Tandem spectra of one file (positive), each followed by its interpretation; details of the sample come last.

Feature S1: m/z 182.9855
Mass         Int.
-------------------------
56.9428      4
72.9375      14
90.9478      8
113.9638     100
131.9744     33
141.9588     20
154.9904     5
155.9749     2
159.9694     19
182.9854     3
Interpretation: Reads as inorganic or metal-containing ion. Estimated probability 0.80. Eluted at 10.2 min.

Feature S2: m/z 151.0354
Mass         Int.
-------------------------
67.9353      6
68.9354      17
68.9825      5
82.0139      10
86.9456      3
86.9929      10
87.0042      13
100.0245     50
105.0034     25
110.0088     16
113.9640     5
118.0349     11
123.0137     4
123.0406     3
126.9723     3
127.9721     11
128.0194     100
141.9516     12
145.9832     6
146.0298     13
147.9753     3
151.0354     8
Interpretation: Probably not a sample metabolite as such: magnesium adduct ion, MgC5H7N2O2+. A better scan would help confirm this. Estimated probability 0.78. Eluted at 10.3 min.

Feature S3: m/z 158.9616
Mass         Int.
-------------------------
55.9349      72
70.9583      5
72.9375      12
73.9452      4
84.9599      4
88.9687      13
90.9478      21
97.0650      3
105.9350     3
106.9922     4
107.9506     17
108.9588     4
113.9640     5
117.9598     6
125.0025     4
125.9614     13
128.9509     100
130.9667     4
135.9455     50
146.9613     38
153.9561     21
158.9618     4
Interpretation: Reads as inorganic or metal-containing ion. Estimated probability 0.80. Eluted at 10.3 min.

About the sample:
Organism or sample type: Homo sapiens
Mass spectrometer: Q Exactive
Sample metadata: material: skin swab
Dataset: Pharm vs Control Skin study
